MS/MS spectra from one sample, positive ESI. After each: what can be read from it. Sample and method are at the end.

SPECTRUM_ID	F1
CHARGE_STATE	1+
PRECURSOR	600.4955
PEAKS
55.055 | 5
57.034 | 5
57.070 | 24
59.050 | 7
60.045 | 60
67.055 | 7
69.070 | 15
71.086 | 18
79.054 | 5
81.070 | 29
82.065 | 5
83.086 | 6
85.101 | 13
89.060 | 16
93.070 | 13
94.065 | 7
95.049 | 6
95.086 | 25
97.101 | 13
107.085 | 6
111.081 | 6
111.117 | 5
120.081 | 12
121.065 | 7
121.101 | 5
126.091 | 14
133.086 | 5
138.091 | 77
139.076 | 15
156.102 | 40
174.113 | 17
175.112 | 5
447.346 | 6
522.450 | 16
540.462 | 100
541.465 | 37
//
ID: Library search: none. Formula: undetermined. Losses from the precursor: C6H6 to 522.450. Fragments with one fitting formula: 121.101 C9H13+, 120.081 C8H10N+, 111.117 C8H15+, 107.085 C8H11+, 97.101 C7H13+, 95.086 C7H11+, 94.065 C6H8N+, 93.070 C7H9+, 89.060 C4H9O2+, 85.101 C6H13+, 83.086 C6H11+, 82.065 C5H8N+, 81.070 C6H9+, 71.086 C5H11+, 69.070 C5H9+, 67.055 C5H7+, 60.045 C2H6NO+, 59.050 C3H7O+, 57.070 C4H9+, 57.034 C3H5O+, 55.055 C4H7+. Possible markers: 89.060 (polyethylene glycol unit). Retention 343 s.

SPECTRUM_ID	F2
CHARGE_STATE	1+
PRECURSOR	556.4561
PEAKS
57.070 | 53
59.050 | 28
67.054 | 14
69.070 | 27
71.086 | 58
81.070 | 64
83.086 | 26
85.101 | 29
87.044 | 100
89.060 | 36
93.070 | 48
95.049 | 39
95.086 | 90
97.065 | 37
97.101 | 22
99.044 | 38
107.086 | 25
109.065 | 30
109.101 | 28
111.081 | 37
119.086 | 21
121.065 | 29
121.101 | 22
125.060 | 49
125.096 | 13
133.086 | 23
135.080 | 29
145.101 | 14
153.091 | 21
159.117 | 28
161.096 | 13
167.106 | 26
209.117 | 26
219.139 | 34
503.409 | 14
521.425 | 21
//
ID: Likely formula C32H58O6 ([M+NH4]+, ion C32H62NO6+). This scan alone may not settle the call. Estimated probability 0.77. Retention 344 s.
Annotated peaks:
  57.070 = C4H9+
  59.050 = C3H7O+
  67.054 = C5H7+
  69.070 = C5H9+
  71.086 = C5H11+
  81.070 = C6H9+
  83.086 = C6H11+
  85.101 = C6H13+
  87.044 = C4H7O2+
  93.070 = C7H9+
  95.049 = C6H7O+
  95.086 = C7H11+
  97.065 = C6H9O+
  97.101 = C7H13+
  99.044 = C5H7O2+
  107.086 = C8H11+
  109.065 = C7H9O+
  109.101 = C8H13+
  111.081 = C7H11O+
  119.086 = C9H11+
  121.065 = C8H9O+
  121.101 = C9H13+
  125.060 = C7H9O2+
  125.096 = C8H13O+
  135.080 = C9H11O+
  145.101 = C11H13+
  153.091 = C9H13O2+
  159.117 = C12H15+
  161.096 = C11H13O+
  167.106 = C10H15O2+
  209.117 = C12H17O3+
  219.139 = C14H19O2+
  503.409 = C32H55O4+ loss of 2 H2O + NH3

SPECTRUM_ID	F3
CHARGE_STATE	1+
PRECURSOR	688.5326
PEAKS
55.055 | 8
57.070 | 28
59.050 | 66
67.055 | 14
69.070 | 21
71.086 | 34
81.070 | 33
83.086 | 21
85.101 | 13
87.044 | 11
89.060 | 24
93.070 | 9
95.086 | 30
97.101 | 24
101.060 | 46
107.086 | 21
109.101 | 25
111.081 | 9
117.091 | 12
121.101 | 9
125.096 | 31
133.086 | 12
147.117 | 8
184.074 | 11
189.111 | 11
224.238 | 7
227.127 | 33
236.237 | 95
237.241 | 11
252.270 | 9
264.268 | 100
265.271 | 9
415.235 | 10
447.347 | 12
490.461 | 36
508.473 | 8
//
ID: Best ion formula, uncertain: C38H74NO9+. This scan alone may not settle the call. Estimated probability 0.61. Retention 344 s.
Annotated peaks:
  55.055 = C4H7+
  57.070 = C4H9+
  59.050 = C3H7O+
  67.055 = C5H7+
  69.070 = C5H9+
  71.086 = C5H11+
  81.070 = C6H9+
  83.086 = C6H11+
  85.101 = C6H13+
  87.044 = C4H7O2+
  93.070 = C7H9+
  95.086 = C7H11+
  97.101 = C7H13+
  101.060 = C5H9O2+
  107.086 = C8H11+
  109.101 = C8H13+
  111.081 = C7H11O+
  117.091 = C6H13O2+
  121.101 = C9H13+
  125.096 = C8H13O+
  147.117 = C11H15+
  184.074 = C9H12O4+•
  189.111 = C9H17O4+
  224.238 = C15H30N+
  227.127 = C12H19O4+
  236.237 = C16H30N+
  252.270 = C17H34N+
  264.268 = C18H34N+
  490.461 = C32H60NO2+
  508.473 = C32H62NO3+

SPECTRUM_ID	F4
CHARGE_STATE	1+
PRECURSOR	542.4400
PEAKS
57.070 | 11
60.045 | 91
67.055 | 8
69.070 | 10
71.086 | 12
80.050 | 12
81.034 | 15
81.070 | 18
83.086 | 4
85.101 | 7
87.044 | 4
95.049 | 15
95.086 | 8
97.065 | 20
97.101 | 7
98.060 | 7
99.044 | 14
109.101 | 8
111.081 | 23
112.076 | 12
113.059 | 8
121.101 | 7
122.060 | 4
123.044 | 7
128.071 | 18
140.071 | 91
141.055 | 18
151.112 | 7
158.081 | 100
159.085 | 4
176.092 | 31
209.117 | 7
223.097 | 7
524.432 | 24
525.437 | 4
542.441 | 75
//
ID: Best ion formula, uncertain: C31H60NO6+. This scan alone may not settle the call. Estimated probability 0.79. Retention 347 s.
Annotated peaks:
  57.070 = C4H9+
  67.055 = C5H7+
  69.070 = C5H9+
  71.086 = C5H11+
  81.034 = C5H5O+
  81.070 = C6H9+
  83.086 = C6H11+
  85.101 = C6H13+
  87.044 = C4H7O2+
  95.049 = C6H7O+
  95.086 = C7H11+
  97.065 = C6H9O+
  97.101 = C7H13+
  99.044 = C5H7O2+
  109.101 = C8H13+
  111.081 = C7H11O+
  113.059 = C6H9O2+
  121.101 = C9H13+
  123.044 = C7H7O2+
  141.055 = C7H9O3+
  151.112 = C10H15O+
  158.081 = C7H12NO3+
  176.092 = C7H14NO4+
  209.117 = C12H17O3+
  223.097 = C12H15O4+
  524.432 = C31H58NO5+ loss of H2O
  542.441 = C31H60NO6+ precursor

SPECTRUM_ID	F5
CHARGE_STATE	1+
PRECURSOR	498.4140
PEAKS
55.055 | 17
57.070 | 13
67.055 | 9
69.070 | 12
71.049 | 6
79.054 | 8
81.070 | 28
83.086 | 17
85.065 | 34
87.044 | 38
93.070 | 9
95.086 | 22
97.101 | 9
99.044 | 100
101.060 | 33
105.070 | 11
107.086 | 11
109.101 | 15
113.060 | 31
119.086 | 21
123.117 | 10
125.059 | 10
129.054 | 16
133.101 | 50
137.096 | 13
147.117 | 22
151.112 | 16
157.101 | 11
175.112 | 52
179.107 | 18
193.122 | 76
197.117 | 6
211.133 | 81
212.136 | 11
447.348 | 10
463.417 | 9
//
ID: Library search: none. Tentative formulas, best first: C29H56NO5+, score 0.82. If C29H56NO5+: assigned ions: 211.133 C12H19O3+, 197.117 C11H17O3+, 193.122 C12H17O2+, 179.107 C11H15O2+, 175.112 C12H15O+, 157.101 C12H13+, 151.112 C10H15O+, 147.117 C11H15+, 137.096 C9H13O+, 133.101 C10H13+, 129.054 C6H9O3+, 125.059 C7H9O2+, 123.117 C9H15+, 119.086 C9H11+, 113.060 C6H9O2+, 109.101 C8H13+, 107.086 C8H11+, 105.070 C8H9+, 101.060 C5H9O2+, 99.044 C5H7O2+, 97.101 C7H13+, 95.086 C7H11+, 93.070 C7H9+, 87.044 C4H7O2+, 85.065 C5H9O+, 83.086 C6H11+, 81.070 C6H9+, 79.054 C6H7+, 71.049 C4H7O+, 69.070 C5H9+, 67.055 C5H7+, 57.070 C4H9+, 55.055 C4H7+. Retention 347 s.

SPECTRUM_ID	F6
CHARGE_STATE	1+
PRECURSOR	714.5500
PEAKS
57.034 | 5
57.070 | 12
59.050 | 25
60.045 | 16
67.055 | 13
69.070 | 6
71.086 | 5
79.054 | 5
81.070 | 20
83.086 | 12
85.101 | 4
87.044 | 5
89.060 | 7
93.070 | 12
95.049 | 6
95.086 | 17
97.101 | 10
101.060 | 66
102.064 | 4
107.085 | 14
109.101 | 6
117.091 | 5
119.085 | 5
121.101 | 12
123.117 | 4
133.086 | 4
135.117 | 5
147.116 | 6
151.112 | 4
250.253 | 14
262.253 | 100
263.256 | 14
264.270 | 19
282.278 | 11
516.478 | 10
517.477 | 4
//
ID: A weak lead: HexCer 34:2;O3, C40H75NO9, [M+H]+. Estimated probability 0.62. Retention 347 s.
Annotated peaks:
  57.034 = C3H5O+
  57.070 = C4H9+
  59.050 = C3H7O+
  60.045 = C2H6NO+
  67.055 = C5H7+
  69.070 = C5H9+
  71.086 = C5H11+
  79.054 = C6H7+
  81.070 = C6H9+
  83.086 = C6H11+
  85.101 = C6H13+
  87.044 = C4H7O2+
  93.070 = C7H9+
  95.049 = C6H7O+
  95.086 = C7H11+
  97.101 = C7H13+
  101.060 = C5H9O2+
  107.085 = C8H11+
  109.101 = C8H13+
  117.091 = C6H13O2+
  119.085 = C9H11+
  121.101 = C9H13+
  123.117 = C9H15+
  135.117 = C10H15+
  147.116 = C11H15+
  250.253 = C17H32N+
  262.253 = C18H32N+
  264.270 = C18H34N+
  282.278 = C18H36NO+
  516.478 = C34H62NO2+
  517.477 = C38H61+

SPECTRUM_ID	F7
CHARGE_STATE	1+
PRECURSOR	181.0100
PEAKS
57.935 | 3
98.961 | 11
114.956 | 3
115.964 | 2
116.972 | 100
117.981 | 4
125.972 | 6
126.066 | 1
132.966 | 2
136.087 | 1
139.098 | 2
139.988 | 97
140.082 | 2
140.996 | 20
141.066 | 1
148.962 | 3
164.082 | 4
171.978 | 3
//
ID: Likely inorganic or metal-containing ion. This scan alone may not settle the call. Estimated probability 0.77. Retention 348 s.

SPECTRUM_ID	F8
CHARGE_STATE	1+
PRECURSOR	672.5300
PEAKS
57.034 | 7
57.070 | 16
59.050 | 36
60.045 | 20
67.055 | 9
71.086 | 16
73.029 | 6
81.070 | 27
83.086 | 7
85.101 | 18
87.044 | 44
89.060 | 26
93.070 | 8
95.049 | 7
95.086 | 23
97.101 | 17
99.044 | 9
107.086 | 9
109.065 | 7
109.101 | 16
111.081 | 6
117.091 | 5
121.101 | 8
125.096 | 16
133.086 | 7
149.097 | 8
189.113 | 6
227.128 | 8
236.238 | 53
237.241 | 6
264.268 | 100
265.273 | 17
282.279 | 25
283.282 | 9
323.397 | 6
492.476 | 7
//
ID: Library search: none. Tentative formulas, best first: C38H75NO6P+, score 0.24; C40H70N3O5+, score 0.09. Fragments with one fitting formula: 149.097 C10H13O+, 121.101 C9H13+, 111.081 C7H11O+, 109.101 C8H13+, 107.086 C8H11+, 97.101 C7H13+, 95.086 C7H11+, 93.070 C7H9+, 89.060 C4H9O2+, 87.044 C4H7O2+, 85.101 C6H13+, 83.086 C6H11+, 81.070 C6H9+, 73.029 C3H5O2+, 71.086 C5H11+, 67.055 C5H7+, 60.045 C2H6NO+, 59.050 C3H7O+, 57.070 C4H9+, 57.034 C3H5O+. Possible markers: 89.060 (polyethylene glycol unit). Retention 350 s.

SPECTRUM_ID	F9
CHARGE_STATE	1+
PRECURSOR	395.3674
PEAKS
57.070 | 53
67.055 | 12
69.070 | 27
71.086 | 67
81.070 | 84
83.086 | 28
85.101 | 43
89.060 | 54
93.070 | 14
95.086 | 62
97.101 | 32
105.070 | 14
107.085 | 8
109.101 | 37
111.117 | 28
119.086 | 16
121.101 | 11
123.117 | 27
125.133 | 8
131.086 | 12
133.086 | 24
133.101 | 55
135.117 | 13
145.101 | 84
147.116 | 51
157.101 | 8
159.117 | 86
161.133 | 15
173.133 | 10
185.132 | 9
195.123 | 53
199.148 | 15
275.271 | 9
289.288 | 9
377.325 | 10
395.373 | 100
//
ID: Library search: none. Formula: undetermined. Fragments with one fitting formula: 173.133 C13H17+, 161.133 C12H17+, 159.117 C12H15+, 157.101 C12H13+, 147.116 C11H15+, 145.101 C11H13+, 135.117 C10H15+, 133.101 C10H13+, 131.086 C10H11+, 125.133 C9H17+, 123.117 C9H15+, 121.101 C9H13+, 119.086 C9H11+, 111.117 C8H15+, 109.101 C8H13+, 107.085 C8H11+, 105.070 C8H9+, 97.101 C7H13+, 95.086 C7H11+, 93.070 C7H9+, 89.060 C4H9O2+, 85.101 C6H13+, 83.086 C6H11+, 81.070 C6H9+, 71.086 C5H11+, 69.070 C5H9+, 67.055 C5H7+, 57.070 C4H9+. Possible markers: 89.060 (polyethylene glycol unit). Retention 350 s.

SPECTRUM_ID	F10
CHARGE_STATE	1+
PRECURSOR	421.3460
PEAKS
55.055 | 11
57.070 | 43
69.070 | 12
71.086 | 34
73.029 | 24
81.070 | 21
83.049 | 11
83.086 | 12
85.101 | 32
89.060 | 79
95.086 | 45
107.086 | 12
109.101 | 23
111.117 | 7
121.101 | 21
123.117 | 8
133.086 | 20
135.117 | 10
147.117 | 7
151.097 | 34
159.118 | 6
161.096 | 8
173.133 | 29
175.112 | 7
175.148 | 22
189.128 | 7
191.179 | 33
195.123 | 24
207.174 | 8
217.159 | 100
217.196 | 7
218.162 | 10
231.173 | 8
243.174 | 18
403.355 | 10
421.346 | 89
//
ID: Composition C30H45O+; not identified further. This scan alone may not settle the call. Estimated probability 0.93. Retention 352 s.
Annotated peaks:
  55.055 = C4H7+
  57.070 = C4H9+
  69.070 = C5H9+
  71.086 = C5H11+
  81.070 = C6H9+
  83.049 = C5H7O+
  83.086 = C6H11+
  85.101 = C6H13+
  95.086 = C7H11+
  107.086 = C8H11+
  109.101 = C8H13+
  111.117 = C8H15+
  121.101 = C9H13+
  123.117 = C9H15+
  135.117 = C10H15+
  147.117 = C11H15+
  159.118 = C12H15+
  161.096 = C11H13O+
  173.133 = C13H17+
  175.112 = C12H15O+
  175.148 = C13H19+
  189.128 = C13H17O+
  191.179 = C14H23+
  207.174 = C14H23O+
  217.159 = C15H21O+
  217.196 = C16H25+
  231.173 = C16H23O+
  243.174 = C17H23O+
  421.346 = C30H45O+ precursor

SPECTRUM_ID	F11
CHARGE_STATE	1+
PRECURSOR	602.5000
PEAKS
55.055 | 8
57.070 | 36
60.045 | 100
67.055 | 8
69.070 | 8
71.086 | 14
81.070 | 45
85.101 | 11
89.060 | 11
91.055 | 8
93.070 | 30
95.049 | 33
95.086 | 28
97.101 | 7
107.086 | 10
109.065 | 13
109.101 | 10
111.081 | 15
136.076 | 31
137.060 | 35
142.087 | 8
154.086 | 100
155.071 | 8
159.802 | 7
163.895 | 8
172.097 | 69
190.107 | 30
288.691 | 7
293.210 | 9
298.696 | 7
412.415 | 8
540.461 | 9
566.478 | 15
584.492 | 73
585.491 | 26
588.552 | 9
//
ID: Best ion formula, uncertain: C34H68NO7+. Estimated probability 0.60. Retention 352 s.
Annotated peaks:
  55.055 = C4H7+
  57.070 = C4H9+
  60.045 = C2H6NO+
  67.055 = C5H7+
  69.070 = C5H9+
  71.086 = C5H11+
  81.070 = C6H9+
  85.101 = C6H13+
  91.055 = C7H7+
  93.070 = C7H9+
  95.049 = C6H7O+
  95.086 = C7H11+
  97.101 = C7H13+
  107.086 = C8H11+
  109.065 = C7H9O+
  109.101 = C8H13+
  111.081 = C7H11O+
  136.076 = C8H10NO+
  137.060 = C8H9O2+
  142.087 = C7H12NO2+
  154.086 = C8H12NO2+
  155.071 = C8H11O3+
  172.097 = C8H14NO3+
  190.107 = C8H16NO4+
  293.210 = C18H29O3+
  412.415 = C26H54NO2+
  540.461 = C32H62NO5+ loss of C2H6O2
  566.478 = C34H64NO5+ loss of 2 H2O
  584.492 = C34H66NO6+ loss of H2O

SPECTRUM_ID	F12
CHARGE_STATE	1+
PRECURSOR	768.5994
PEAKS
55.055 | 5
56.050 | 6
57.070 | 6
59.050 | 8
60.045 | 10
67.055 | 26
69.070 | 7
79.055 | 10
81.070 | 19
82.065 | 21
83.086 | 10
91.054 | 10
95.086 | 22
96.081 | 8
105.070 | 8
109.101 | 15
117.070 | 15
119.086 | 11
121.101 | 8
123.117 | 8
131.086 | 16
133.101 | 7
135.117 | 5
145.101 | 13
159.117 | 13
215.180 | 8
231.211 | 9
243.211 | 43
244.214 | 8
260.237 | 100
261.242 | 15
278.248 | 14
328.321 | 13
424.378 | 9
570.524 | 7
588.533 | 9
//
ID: A weak lead: HexCer 38:3;O3, C44H81NO9, [M+H]+. Estimated probability 0.87. Retention 352 s.
Annotated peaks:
  55.055 = C4H7+
  56.050 = C3H6N+
  57.070 = C4H9+
  59.050 = C3H7O+
  60.045 = C2H6NO+
  67.055 = C5H7+
  69.070 = C5H9+
  79.055 = C6H7+
  81.070 = C6H9+
  82.065 = C5H8N+
  83.086 = C6H11+
  91.054 = C7H7+
  95.086 = C7H11+
  96.081 = C6H10N+
  105.070 = C8H9+
  109.101 = C8H13+
  117.070 = C9H9+
  119.086 = C9H11+
  121.101 = C9H13+
  123.117 = C9H15+
  131.086 = C10H11+
  133.101 = C10H13+
  135.117 = C10H15+
  145.101 = C11H13+
  159.117 = C12H15+
  215.180 = C16H23+
  231.211 = C17H27+
  243.211 = C18H27+
  260.237 = C18H30N+
  278.248 = C18H32NO+
  328.321 = C20H42NO2+
  424.378 = C26H50NO3+
  570.524 = C38H68NO2+

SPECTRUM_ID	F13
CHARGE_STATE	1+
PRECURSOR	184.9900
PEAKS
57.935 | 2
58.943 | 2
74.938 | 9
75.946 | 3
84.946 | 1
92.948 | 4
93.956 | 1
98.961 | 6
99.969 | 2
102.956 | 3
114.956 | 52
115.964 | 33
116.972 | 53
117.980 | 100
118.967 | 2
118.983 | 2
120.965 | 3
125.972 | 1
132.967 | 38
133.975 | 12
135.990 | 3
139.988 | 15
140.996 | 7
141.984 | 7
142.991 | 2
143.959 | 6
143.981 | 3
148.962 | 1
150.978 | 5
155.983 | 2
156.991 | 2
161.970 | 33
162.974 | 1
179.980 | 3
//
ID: Likely inorganic or metal-containing ion. Estimated probability 0.80. Retention 353 s.

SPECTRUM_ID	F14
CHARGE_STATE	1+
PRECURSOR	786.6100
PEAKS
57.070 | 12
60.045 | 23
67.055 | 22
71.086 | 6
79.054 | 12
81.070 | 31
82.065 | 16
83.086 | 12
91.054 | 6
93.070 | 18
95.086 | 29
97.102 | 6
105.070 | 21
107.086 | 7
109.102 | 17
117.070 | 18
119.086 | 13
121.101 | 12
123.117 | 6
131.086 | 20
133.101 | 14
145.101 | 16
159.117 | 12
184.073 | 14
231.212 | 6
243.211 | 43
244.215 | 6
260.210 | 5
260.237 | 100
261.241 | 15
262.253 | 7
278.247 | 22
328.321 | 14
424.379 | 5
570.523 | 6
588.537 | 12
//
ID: A weak lead: HexCer 38:2;O4, C44H83NO10, [M+H]+. Estimated probability 0.74. Retention 353 s.
Annotated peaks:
  57.070 = C4H9+
  60.045 = C2H6NO+
  67.055 = C5H7+
  71.086 = C5H11+
  79.054 = C6H7+
  81.070 = C6H9+
  82.065 = C5H8N+
  83.086 = C6H11+
  91.054 = C7H7+
  93.070 = C7H9+
  95.086 = C7H11+
  97.102 = C7H13+
  105.070 = C8H9+
  107.086 = C8H11+
  109.102 = C8H13+
  117.070 = C9H9+
  119.086 = C9H11+
  121.101 = C9H13+
  123.117 = C9H15+
  131.086 = C10H11+
  133.101 = C10H13+
  145.101 = C11H13+
  159.117 = C12H15+
  184.073 = C9H12O4+•
  231.212 = C17H27+
  243.211 = C18H27+
  260.237 = C18H30N+
  262.253 = C18H32N+
  278.247 = C18H32NO+
  328.321 = C20H42NO2+
  424.379 = C26H50NO3+
  588.537 = C38H70NO3+

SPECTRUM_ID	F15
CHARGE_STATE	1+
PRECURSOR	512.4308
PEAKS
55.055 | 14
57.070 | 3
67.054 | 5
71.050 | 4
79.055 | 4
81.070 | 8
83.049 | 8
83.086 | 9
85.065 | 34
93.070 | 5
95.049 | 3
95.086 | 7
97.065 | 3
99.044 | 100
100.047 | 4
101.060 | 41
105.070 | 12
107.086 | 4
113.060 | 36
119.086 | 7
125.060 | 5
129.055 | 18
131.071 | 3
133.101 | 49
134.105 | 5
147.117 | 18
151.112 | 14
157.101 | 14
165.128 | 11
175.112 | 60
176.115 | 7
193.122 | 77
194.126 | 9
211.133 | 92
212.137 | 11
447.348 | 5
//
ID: Likely formula C30H54O5 ([M+NH4]+, ion C30H58NO5+). Estimated probability 0.78. Retention 353 s.
Annotated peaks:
  55.055 = C4H7+
  67.054 = C5H7+
  71.050 = C4H7O+
  79.055 = C6H7+
  81.070 = C6H9+
  83.049 = C5H7O+
  83.086 = C6H11+
  85.065 = C5H9O+
  93.070 = C7H9+
  95.086 = C7H11+
  99.044 = C5H7O2+
  101.060 = C5H9O2+
  105.070 = C8H9+
  113.060 = C6H9O2+
  119.086 = C9H11+
  125.060 = C7H9O2+
  129.055 = C6H9O3+
  133.101 = C10H13+
  147.117 = C11H15+
  151.112 = C10H15O+
  157.101 = C12H13+
  165.128 = C11H17O+
  175.112 = C12H15O+
  193.122 = C12H17O2+
  211.133 = C12H19O3+

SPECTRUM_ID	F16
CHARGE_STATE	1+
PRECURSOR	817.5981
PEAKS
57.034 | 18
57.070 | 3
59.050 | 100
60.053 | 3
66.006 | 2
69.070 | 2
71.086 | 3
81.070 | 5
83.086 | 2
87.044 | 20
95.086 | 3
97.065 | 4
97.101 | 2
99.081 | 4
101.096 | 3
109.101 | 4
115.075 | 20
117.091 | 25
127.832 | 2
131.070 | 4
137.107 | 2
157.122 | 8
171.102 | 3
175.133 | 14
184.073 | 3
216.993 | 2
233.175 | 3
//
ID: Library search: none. Formula: undetermined. Fragments with one fitting formula: 117.091 C6H13O2+, 87.044 C4H7O2+, 59.050 C3H7O+, 57.034 C3H5O+. Retention 354 s.

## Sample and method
Species: Homo sapiens
Instrument: Q Exactive
Study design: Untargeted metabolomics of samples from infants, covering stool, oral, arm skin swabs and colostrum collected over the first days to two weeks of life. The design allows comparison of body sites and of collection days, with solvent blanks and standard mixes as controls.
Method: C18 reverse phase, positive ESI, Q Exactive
Extract: ethanol-water (9:1)
Time: day 2
Material: feces
Keywords: SEED, untargeted metabolomics, fecal
